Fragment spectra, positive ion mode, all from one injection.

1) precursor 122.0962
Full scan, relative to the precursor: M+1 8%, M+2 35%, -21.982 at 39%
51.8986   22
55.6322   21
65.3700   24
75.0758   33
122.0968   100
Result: Tentative composition C8H12N+. A better scan would help confirm this. Much of the strong signal is not assigned to this ion. Elutes at 1974 s. CE 53.

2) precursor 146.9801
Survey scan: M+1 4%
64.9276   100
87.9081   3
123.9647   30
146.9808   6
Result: Likely inorganic or metal-containing ion. A better scan would help confirm this. (p = 0.78). Elutes at 1977 s. CE 53.

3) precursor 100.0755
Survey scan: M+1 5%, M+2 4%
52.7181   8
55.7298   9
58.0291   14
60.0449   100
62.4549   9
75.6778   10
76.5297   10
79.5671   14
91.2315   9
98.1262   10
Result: Neutral losses: C3H6 to 58.0291. Ion formula C5H10NO+; adduct and structure open. (p = 0.98). Elutes at 1974 s. CE 53.
Chance of each structure for C5H9NO [M+H]+: alpha-Valerolactam, CCCC1NC1=O 12%; 3-propan-2-ylaziridin-2-one, CC(C)C1NC1=O 5%; 2-oxabicyclo[2.1.0]pentan-5-ylmethanamine, NCC1C2COC12 3%; something else 80%

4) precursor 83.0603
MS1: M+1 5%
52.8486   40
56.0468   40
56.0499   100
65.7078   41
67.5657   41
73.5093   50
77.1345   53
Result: Neutral losses: HCN to 56.0499. Ion formula C4H7N2+; adduct and structure open. A better scan would help confirm this. Much of the strong signal is not assigned to this ion. Elutes at 1977 s. CE 53.

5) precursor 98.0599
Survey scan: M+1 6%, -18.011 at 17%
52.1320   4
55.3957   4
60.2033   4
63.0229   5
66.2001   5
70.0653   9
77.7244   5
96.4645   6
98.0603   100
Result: Neutral losses: CO to 70.0653, H2O + NH3 to 63.0229. Tentative composition C5H8NO+. A better scan would help confirm this. Elutes at 1977 s. CE 53.

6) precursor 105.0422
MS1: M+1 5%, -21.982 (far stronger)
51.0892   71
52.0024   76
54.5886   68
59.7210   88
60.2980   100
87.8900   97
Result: Ion formula C4H6N2Na+; adduct and structure open. Another ion of the same compound would help confirm this. Much of the strong signal is not assigned to this ion. Elutes at 1977 s. CE 53.

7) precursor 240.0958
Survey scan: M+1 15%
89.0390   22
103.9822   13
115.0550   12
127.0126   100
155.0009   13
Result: Ion formula C13H17ClNO+; adduct and structure open. What was isolated is the M+2 isotope of that ion. Elutes at 1974 s. CE 53.

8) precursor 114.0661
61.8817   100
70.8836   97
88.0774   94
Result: Tentative composition C4H8N3O+. A better scan would help confirm this. The spectrum may be mixed. Elutes at 1971 s. CE 53.

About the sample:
Sample origin: Rattus norvegicus
Instrument: Thermo Q Exactive Orbitrap
Preparation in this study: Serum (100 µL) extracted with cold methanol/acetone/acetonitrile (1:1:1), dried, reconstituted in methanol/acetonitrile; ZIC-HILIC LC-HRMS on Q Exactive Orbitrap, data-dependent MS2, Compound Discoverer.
Dose: 15 mg/kg/day
Time: 3 weeks treatment
Health: control (group housed)
Treatment: fluoxetine
Material: serum
Data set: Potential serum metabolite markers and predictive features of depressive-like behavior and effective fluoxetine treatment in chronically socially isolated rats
